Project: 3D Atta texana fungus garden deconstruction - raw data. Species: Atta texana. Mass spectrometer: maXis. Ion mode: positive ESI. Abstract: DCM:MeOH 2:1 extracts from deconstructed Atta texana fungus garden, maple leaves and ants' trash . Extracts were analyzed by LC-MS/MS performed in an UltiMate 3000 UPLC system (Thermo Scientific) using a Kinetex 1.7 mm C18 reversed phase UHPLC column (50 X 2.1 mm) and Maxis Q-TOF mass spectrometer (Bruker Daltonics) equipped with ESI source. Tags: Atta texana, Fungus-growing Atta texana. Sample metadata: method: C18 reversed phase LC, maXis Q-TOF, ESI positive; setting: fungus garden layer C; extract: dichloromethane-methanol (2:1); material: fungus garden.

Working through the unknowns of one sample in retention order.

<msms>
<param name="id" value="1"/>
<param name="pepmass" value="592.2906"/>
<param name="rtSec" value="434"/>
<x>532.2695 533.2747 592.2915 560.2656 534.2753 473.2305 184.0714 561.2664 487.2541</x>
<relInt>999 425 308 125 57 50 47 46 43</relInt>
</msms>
C35H38N5O4+; most likely C35H37N5O4 as [M+H]+. No structure assigned. Likely class: Tetrapyrroles and derivatives. Confidence 0.73.
Annotated peaks: 592.2915: precursor | 560.2656: C34H34N5O3+ | 532.2695: C33H34N5O2+ | 184.0714: C7H10N3O3+

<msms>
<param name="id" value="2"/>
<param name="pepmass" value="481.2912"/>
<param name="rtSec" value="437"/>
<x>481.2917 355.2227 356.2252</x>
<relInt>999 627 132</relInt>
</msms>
C28H42NaO5+; most likely C28H42O5 as [M+Na]+. No structure assigned. Likely class: Prenol lipids. Confidence 0.84.
Structure candidates for C28H42O5 [M+Na]+, most likely first: Chaxine B, CC(C)C(C)C=CC(C)C1CCC2C(=CC(=O)OC3(C)CCC(O)CC3=O)C(=O)CCC21C (0.30) | CC(C)C(C)C=CC(C)C1CCC2C(=CC(=O)OC3CCC(C)(O)C(=O)C3)C(=O)CCC21C (0.05) | something else (0.65)
Annotated peaks: 481.2917: precursor | 355.2227: C21H32NaO3+

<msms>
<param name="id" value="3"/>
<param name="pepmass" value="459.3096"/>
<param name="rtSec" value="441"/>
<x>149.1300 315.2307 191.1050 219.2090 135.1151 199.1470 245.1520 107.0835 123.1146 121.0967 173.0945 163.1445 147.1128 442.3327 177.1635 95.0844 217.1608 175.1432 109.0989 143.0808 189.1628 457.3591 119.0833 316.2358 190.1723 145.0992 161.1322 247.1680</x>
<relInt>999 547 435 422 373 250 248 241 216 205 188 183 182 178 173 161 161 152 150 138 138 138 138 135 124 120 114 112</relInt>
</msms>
Ion formula C28H43O5+; adduct and structure open. This scan alone may not settle the call. Much of the strong signal is not assigned to this ion.

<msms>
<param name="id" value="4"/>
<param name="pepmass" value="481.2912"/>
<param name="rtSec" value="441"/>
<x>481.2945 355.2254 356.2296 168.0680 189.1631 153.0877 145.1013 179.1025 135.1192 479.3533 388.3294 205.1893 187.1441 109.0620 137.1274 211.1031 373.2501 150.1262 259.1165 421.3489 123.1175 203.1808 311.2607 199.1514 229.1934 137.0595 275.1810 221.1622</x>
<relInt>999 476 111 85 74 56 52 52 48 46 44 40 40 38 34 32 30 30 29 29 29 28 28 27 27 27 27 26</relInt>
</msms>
C28H42NaO5+; most likely C28H42O5 as [M+Na]+. No structure assigned. Likely class: Prenol lipids. This scan alone may not settle the call. Confidence 0.78.
Structure candidates for C28H42O5 [M+Na]+, most likely first: Chaxine B, CC(C)C(C)C=CC(C)C1CCC2C(=CC(=O)OC3(C)CCC(O)CC3=O)C(=O)CCC21C (0.29) | CC(C)C(C)C=CC(C)C1CCC2C(=CC(=O)OC3CCC(C)(O)C(=O)C3)C(=O)CCC21C (0.04) | something else (0.67)
Annotated peaks: 481.2945: precursor | 373.2501: C25H34NaO+ | 189.1631: C14H21+ | 153.0877: C7H14NaO2+ | 145.1013: C11H13+ | 137.0595: C8H9O2+ | 123.1175: C9H15+ | 109.0620: C5H10NaO+

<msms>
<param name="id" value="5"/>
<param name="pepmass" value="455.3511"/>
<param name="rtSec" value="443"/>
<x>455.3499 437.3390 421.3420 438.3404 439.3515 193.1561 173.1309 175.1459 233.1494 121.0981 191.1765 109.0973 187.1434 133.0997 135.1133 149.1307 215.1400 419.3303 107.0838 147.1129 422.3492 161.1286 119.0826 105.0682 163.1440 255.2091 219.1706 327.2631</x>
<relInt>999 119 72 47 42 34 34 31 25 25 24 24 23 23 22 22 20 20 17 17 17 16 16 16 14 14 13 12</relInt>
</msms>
Ion formula C30H47O3+; adduct and structure open. This scan alone may not settle the call.

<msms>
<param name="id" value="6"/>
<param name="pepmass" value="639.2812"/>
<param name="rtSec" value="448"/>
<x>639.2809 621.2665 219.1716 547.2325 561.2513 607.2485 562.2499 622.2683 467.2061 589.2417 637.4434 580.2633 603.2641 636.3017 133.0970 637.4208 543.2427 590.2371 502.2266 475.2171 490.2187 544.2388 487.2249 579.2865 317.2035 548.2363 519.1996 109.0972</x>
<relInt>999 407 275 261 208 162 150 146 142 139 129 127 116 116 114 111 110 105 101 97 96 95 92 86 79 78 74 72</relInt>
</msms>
Ion formula probably C36H39N4O7+.

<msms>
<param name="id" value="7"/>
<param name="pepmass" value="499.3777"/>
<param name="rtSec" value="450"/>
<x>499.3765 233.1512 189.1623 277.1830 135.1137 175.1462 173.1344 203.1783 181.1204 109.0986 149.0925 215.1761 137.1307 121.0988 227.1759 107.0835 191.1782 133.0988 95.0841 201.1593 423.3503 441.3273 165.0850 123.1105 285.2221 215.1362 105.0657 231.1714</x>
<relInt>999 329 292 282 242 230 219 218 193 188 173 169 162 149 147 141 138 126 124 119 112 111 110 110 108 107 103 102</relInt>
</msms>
Ion formula C32H51O4+; adduct and structure open. Much of the strong signal is not assigned to this ion.

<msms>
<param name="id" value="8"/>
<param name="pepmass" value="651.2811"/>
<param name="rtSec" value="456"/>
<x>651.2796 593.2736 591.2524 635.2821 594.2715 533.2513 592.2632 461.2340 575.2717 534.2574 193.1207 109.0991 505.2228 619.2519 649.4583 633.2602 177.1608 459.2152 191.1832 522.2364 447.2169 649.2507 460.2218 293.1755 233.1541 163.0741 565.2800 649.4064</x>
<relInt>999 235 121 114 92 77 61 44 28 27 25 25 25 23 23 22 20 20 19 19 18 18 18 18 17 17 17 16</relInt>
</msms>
Ion formula probably C37H39N4O7+. This scan alone may not settle the call.

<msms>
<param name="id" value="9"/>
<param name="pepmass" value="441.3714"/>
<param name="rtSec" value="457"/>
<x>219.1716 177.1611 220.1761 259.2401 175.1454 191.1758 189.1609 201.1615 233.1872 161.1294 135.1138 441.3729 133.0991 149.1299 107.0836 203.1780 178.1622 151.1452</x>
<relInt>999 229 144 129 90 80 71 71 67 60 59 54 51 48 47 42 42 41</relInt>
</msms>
Ion formula C30H49O2+; adduct and structure open. This scan alone may not settle the call. Much of the strong signal is not assigned to this ion.

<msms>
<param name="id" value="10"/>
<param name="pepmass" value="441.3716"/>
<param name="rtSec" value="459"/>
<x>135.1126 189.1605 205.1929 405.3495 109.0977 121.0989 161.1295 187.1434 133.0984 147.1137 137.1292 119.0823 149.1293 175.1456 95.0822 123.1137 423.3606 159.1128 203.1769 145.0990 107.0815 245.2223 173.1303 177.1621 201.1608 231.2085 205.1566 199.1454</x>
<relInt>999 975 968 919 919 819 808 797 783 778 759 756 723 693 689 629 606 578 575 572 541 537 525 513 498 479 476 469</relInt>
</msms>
Ion formula C30H49O2+; adduct and structure open. This scan alone may not settle the call. Much of the strong signal is not assigned to this ion.

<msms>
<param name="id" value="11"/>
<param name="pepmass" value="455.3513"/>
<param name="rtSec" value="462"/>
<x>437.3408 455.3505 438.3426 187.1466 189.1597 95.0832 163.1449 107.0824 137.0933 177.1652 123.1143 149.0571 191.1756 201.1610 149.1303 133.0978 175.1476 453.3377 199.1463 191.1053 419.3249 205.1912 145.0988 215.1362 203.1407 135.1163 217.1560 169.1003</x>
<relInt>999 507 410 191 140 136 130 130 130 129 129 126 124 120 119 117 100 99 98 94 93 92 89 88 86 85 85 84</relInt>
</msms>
Ion formula C30H47O3+; adduct and structure open.

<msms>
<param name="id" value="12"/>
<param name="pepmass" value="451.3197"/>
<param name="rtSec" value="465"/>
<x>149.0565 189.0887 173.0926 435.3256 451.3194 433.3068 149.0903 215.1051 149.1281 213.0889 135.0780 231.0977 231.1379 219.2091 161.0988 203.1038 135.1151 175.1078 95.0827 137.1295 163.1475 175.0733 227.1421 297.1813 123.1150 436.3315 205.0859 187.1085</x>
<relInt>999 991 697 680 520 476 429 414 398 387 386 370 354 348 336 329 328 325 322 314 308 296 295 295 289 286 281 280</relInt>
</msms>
Ion formula probably C30H43O3+. This scan alone may not settle the call. Much of the strong signal is not assigned to this ion.

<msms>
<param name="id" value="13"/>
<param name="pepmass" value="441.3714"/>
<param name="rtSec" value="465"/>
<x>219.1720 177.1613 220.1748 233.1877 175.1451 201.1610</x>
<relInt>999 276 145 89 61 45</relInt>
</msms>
Ion formula C30H49O2+; adduct and structure open. This scan alone may not settle the call. Much of the strong signal is not assigned to this ion.

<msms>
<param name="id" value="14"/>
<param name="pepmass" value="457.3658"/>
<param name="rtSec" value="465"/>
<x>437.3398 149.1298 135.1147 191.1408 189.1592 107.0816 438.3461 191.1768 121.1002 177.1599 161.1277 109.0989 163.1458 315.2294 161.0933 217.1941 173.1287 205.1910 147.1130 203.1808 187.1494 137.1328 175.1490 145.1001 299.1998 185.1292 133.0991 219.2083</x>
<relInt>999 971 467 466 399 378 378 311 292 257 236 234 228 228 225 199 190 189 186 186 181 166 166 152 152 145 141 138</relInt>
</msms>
Ion formula C30H49O3+; adduct and structure open. This scan alone may not settle the call. Much of the strong signal is not assigned to this ion.

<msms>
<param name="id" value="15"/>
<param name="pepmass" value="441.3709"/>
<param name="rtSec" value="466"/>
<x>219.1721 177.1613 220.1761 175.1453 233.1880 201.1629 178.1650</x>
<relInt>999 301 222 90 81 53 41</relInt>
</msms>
Ion formula C30H49O2+; adduct and structure open. This scan alone may not settle the call. Much of the strong signal is not assigned to this ion.
